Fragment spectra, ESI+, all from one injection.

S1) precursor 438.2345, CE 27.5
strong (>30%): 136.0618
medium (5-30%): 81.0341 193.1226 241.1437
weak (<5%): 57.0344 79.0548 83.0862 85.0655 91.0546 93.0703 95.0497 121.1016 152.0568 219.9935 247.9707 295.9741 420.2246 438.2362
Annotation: Likely formula C20H31N5O6 ([M+H]+, ion C20H32N5O6+).
Annotated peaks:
  81.0341 C5H5O+
  136.0618 C5H6N5+
  193.1226 C12H17O2+
  241.1437 C13H21O4+
  420.2246 C20H30N5O5+ loss of H2O
  438.2362 C20H32N5O6+ precursor

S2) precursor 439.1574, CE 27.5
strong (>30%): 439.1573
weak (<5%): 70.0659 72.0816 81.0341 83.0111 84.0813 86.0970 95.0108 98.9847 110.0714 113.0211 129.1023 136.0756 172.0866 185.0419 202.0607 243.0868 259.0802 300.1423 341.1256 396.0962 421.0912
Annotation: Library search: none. No formula scored well. By mass alone: 136.0756 C8H10NO+, 129.1023 C6H13N2O+, 110.0714 C5H8N3+, 86.0970 C5H12N+, 84.0813 C5H10N+, 81.0341 C5H5O+. Commonly read as 136.0756 (tyrosine immonium), 110.0714 (histidine immonium), 86.0970 (leucine or isoleucine immonium), though other structures fit.

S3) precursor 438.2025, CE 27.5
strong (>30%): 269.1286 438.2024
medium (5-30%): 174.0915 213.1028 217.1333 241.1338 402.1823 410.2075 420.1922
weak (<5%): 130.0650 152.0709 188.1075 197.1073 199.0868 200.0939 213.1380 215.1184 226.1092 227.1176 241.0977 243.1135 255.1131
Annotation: Likely formula C24H27N3O5 ([M+H]+, ion C24H28N3O5+).
Annotated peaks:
  130.0650 C9H8N+
  152.0709 C8H10NO2+
  174.0915 C11H12NO+
  188.1075 C12H14NO+
  197.1073 C13H13N2+
  199.0868 C12H11N2O+
  213.1028 C13H13N2O+
  215.1184 C13H15N2O+
  217.1333 C13H17N2O+
  227.1176 C14H15N2O+
  241.0977 C14H13N2O2+
  241.1338 C15H17N2O+
  243.1135 C14H15N2O2+
  255.1131 C15H15N2O2+
  269.1286 C16H17N2O2+
  402.1823 C24H24N3O3+ loss of 2 H2O
  410.2075 C23H28N3O4+ loss of CO
  420.1922 C24H26N3O4+ loss of H2O
  438.2024 C24H28N3O5+ precursor

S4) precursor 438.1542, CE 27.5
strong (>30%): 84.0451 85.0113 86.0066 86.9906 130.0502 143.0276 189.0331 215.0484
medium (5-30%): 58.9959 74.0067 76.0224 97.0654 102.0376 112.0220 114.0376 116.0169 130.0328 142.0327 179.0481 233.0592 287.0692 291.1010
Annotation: Likely formula C16H27N3O9S ([M+H]+, ion C16H28N3O9S+).
Annotated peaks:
  58.9959 C2H3S+
  74.0067 C2H4NS+
  76.0224 C2H6NS+
  84.0451 C4H6NO+
  85.0113 C4H5S+
  86.0066 C3H4NS+
  86.9906 C3H3OS+
  97.0654 C6H9O+
  102.0376 C4H8NS+
  112.0220 C5H6NS+
  114.0376 C5H8NS+
  116.0169 C4H6NOS+
  130.0328 C5H8NOS+
  130.0502 C5H8NO3+
  142.0327 C6H8NOS+
  143.0276 C5H7N2OS+
  233.0592 C8H13N2O4S+
  291.1010 C11H19N2O5S+

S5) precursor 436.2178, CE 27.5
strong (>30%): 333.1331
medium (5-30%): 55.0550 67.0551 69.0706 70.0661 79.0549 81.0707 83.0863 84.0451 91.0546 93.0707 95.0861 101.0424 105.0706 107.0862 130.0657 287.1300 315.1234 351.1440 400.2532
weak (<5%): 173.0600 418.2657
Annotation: Likely formula C19H30O10 ([M+NH4]+, ion C19H34NO10+).

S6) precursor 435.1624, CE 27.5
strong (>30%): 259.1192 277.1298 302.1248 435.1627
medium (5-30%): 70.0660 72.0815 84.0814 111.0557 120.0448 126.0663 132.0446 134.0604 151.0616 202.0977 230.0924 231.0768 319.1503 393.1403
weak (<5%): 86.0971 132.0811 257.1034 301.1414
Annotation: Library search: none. Tentative formulas, best first: C18H23N6O7+ (91% of fragment height). By mass alone: 151.0616 C6H7N4O+, 132.0811 C9H10N+, 126.0663 C5H8N3O+, 111.0557 C5H7N2O+, 86.0971 C5H12N+, 84.0814 C5H10N+.

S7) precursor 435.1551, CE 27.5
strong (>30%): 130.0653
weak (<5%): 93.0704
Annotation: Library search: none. Tentative formulas, best first: C24H23N2O6+ (78% of fragment height). Top candidate: [M+H]+ of C24H22N2O6. By mass alone: 130.0653 C9H8N+. Commonly read as 130.0653 (indole methylene), though other structures fit.

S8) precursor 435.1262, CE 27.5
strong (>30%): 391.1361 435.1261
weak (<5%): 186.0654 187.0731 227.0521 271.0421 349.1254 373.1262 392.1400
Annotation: Likely formula C19H24O10 ([M+Na]+, ion C19H24NaO10+).

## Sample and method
Study organism: Raphanus sativus
Acquired on: Q Exactive
Study: Reference metabolome of Raphanus sativus, several tissues, redundant spectra removed
